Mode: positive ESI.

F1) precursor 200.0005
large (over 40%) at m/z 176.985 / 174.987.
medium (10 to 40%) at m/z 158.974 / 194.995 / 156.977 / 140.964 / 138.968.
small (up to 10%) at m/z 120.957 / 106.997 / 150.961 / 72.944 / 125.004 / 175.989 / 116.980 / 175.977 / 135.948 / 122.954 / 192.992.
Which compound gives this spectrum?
Reads as inorganic or metal-containing ion. Retention time: 4 s.

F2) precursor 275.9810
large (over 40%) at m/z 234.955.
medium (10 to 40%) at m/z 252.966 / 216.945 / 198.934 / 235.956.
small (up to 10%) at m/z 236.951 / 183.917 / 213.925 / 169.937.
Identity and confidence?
Reads as inorganic or metal-containing ion. Retention time: 8 s.

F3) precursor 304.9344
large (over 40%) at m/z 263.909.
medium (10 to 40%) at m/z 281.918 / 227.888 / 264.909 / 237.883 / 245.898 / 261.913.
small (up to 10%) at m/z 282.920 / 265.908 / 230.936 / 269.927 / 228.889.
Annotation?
Reads as inorganic or metal-containing ion. Retention time: 14 s.

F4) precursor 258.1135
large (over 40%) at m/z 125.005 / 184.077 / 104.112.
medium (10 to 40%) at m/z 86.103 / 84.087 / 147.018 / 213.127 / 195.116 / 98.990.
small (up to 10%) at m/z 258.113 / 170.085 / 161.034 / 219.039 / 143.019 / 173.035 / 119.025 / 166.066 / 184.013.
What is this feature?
Ion formula C8H21NO6P+; adduct and structure open. This scan alone may not settle the call. Some main peaks are unassigned, so the spectrum may be mixed. Retention time: 16 s.

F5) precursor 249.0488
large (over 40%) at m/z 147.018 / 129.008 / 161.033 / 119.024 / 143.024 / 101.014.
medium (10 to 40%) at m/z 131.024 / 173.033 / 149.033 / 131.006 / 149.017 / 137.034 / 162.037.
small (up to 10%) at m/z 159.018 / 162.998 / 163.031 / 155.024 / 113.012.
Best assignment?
Probably not a sample metabolite as such: calcium adduct ion, CaC11H14N2Cl+. Retention time: 18 s.

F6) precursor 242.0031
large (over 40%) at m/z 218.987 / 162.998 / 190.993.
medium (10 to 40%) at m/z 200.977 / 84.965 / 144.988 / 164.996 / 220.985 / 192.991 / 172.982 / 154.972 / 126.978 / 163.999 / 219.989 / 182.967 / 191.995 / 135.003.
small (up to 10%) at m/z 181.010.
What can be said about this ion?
Reads as inorganic or metal-containing ion. Retention time: 21 s.

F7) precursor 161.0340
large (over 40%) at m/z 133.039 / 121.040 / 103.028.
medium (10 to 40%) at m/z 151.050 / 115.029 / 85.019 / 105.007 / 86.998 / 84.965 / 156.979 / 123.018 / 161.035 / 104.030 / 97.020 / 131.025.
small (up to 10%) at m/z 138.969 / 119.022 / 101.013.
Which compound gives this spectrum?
Neutral losses: CO to 133.039, CH2O2 to 115.029. Formula: undetermined. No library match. Retention time: 21 s.

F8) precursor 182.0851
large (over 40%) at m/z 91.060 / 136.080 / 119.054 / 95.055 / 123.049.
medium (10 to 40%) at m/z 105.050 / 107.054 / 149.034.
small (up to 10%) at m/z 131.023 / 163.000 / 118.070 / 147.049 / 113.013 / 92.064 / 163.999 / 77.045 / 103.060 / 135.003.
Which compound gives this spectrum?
Neutral losses: CH2O2 to 136.080, C2H5NO2 to 107.054. Formula: undetermined. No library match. Retention time: 21 s.

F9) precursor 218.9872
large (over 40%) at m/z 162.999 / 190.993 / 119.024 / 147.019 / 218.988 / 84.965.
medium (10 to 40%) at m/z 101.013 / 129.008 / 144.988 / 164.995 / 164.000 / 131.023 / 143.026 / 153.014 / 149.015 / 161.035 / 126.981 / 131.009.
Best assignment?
Neutral losses: CO to 190.993, C2H2O3 to 144.988. Formula: undetermined. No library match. Retention time: 23 s.

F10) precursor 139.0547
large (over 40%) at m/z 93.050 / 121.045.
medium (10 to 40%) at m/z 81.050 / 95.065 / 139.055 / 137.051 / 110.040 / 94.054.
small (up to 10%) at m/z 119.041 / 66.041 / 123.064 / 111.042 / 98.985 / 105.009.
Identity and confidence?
Neutral losses: H2O to 121.045, CO2 to 95.065, CH2O2 to 93.050. Ranked ion formulas (unconfirmed): C3H11N2O2S+, score 0.38. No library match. Retention time: 24 s.

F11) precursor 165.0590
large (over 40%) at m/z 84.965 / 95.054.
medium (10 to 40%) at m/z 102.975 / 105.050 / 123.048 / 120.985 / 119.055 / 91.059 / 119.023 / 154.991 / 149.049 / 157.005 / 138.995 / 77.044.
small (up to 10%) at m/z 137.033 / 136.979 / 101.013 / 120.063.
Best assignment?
Reads as inorganic or metal-containing ion. This scan alone may not settle the call. Retention time: 26 s.

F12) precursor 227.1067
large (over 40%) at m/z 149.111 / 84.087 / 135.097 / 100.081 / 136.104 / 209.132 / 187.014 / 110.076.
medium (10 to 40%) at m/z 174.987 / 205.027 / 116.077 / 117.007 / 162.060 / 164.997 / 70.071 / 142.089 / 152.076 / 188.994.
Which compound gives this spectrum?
Neutral losses: C2H5NO2 to 152.076. Formula: undetermined. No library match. Retention time: 31 s.

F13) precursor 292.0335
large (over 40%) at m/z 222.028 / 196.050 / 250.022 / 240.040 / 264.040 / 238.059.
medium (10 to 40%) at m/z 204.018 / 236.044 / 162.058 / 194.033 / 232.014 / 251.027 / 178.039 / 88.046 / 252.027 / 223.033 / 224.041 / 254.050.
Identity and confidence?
Probably not a sample metabolite as such: calcium adduct ion, CaC12H14NO3S+. Retention time: 38 s.

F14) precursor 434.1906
large (over 40%) at m/z 434.191 [C17H32N5O4S2+ precursor] / 169.102 [C13H13+].
medium (10 to 40%) at m/z 201.075 [C13H13S+] / 323.159 [C12H27N4O2S2+ loss of C5H5NO2] / 392.180 [C15H30N5O3S2+ loss of C2H2O] / 127.092 / 147.117 [C11H15+] / 257.200 / 240.173.
small (up to 10%) at m/z 272.144 [C12H22N3O2S+ loss of C5H10N2O2S] / 162.061 [C6H12NO2S+] / 306.137 / 159.063 / 129.107 / 235.061 / 289.174 [C12H25N4O2S+ loss of C5H7NO2S] / 374.173 [C15H28N5O2S2+ loss of C2H4O2] / 416.181 [C17H30N5O3S2+ loss of H2O].
Which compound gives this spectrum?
Likely formula C17H31N5O4S2 ([M+H]+, ion C17H32N5O4S2+). This scan alone may not settle the call. Retention time: 39 s.

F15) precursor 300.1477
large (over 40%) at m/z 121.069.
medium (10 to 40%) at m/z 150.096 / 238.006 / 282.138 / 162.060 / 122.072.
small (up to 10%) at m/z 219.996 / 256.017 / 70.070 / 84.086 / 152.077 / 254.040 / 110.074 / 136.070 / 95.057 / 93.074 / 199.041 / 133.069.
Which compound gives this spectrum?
Tentative composition C14H22NO6+. This scan alone may not settle the call. Retention time: 41 s.

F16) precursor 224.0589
large (over 40%) at m/z 162.059 [C6H12NO2S+ loss of CH2O3].
medium (10 to 40%) at m/z 134.065 [C5H12NOS+ loss of C2H2O4] / 144.050 [C6H10NOS+ loss of CH4O4] / 116.055 [C5H10NS+ loss of C2H4O5].
small (up to 10%) at m/z 164.039 [C5H10NO3S+ loss of C2H4O2] / 163.063 / 106.070 [C4H12NS+ loss of C3H2O5] / 84.086 / 107.054.
Annotation?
Tentative composition C7H14NO5S+. This ion alone may not settle the call. Retention time: 44 s.

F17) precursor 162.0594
large (over 40%) at m/z 116.054 [C5H10NS+ loss of CH2O2] / 120.085 / 103.059 [C5H11S+ loss of CHNO2] / 134.065 [C5H12NOS+ loss of CO] / 89.044 [C4H9S+ loss of C2H3NO2] / 162.060 [C6H12NO2S+ precursor].
medium (10 to 40%) at m/z 144.050 / 117.061 / 107.054 [C4H11OS+ loss of C2HNO] / 133.056 / 104.054 [C4H10NS+ loss of C2H2O2] / 105.049 / 79.061 / 109.028 / 106.072 / 95.054 / 132.049 [C5H10NOS+ loss of CH2O] / 115.060.
Annotation?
Likely formula C6H11NO2S ([M+H]+, ion C6H12NO2S+). This scan alone may not settle the call. Retention time: 47 s.

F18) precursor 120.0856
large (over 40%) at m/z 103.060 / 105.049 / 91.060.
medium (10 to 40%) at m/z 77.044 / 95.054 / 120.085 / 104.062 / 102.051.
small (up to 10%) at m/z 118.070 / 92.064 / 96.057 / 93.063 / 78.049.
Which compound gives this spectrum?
Tentative composition C5H14NS+. The call may need more than this one scan. Some main peaks are unassigned, so the spectrum may be mixed. Retention time: 48 s.

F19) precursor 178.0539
large (over 40%) at m/z 150.060 [C5H12NO2S+ loss of CO].
medium (10 to 40%) at m/z 162.057 / 160.081 / 81.041 / 106.035.
small (up to 10%) at m/z 116.054 [C5H10NS+ loss of CH2O3] / 174.990 / 132.046 / 117.060 / 120.088 / 133.055 / 134.949 / 130.070 / 134.100 / 144.051 / 170.966 / 151.066 / 91.024.
What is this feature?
Likely formula C6H11NO3S ([M+H]+, ion C6H12NO3S+). This scan alone may not settle the call. Retention time: 51 s.
Structure candidates for C6H11NO3S [M+H]+, most likely first: N-formyl-l-methionine, CSCCC(NC=O)C(=O)O (9%); 2-acetamido-4-sulfanylbutanoic acid, CC(=O)NC(CCS)C(=O)O (6%); none of these (85%)

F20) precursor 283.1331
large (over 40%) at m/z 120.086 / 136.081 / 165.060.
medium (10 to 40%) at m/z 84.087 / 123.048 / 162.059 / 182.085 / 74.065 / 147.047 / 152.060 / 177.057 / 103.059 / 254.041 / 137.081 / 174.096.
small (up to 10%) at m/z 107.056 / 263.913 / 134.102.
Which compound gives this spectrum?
Tentative composition C13H19N2O5+. This scan alone may not settle the call. Retention time: 51 s.

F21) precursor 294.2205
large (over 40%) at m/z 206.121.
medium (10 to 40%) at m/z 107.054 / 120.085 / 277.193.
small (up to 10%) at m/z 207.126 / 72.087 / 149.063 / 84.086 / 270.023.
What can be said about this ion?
Tentative composition C16H28N3O2+. This scan alone may not settle the call. Some main peaks are unassigned, so the spectrum may be mixed. Retention time: 52 s.

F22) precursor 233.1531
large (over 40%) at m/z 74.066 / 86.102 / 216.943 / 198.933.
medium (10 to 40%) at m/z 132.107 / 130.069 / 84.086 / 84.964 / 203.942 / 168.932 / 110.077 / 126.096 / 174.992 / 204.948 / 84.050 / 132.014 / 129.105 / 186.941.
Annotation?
Tentative composition C10H21N2O4+. This scan alone may not settle the call. Some main peaks are unassigned, so the spectrum may be mixed. Retention time: 61 s.

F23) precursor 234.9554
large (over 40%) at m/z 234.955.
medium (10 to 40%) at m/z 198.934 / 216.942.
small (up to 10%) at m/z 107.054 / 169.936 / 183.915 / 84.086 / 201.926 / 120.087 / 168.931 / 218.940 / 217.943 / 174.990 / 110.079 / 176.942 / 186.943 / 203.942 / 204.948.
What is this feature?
Reads as inorganic or metal-containing ion. Retention time: 83 s.

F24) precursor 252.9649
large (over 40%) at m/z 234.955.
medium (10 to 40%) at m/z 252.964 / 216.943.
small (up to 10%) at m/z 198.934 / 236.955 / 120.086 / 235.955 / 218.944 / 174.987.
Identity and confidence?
Reads as inorganic or metal-containing ion. Retention time: 83 s.

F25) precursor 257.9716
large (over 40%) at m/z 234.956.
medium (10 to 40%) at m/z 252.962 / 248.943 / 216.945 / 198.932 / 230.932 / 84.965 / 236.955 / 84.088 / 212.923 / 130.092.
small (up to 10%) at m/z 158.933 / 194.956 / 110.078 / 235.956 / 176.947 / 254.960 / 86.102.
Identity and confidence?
Reads as inorganic or metal-containing ion. Retention time: 85 s.

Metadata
Species: Mus musculus
MS platform: impact
Latitude and longitude as deposited: 32.84 N, 117.26 W
Material: feces
Method: LC-MS C18 positive ESI, maXis Impact
Time: day 28 post-infection
Infection phase: post
Health: healthy
Extract: 50% methanol
Treatment: uninfected control
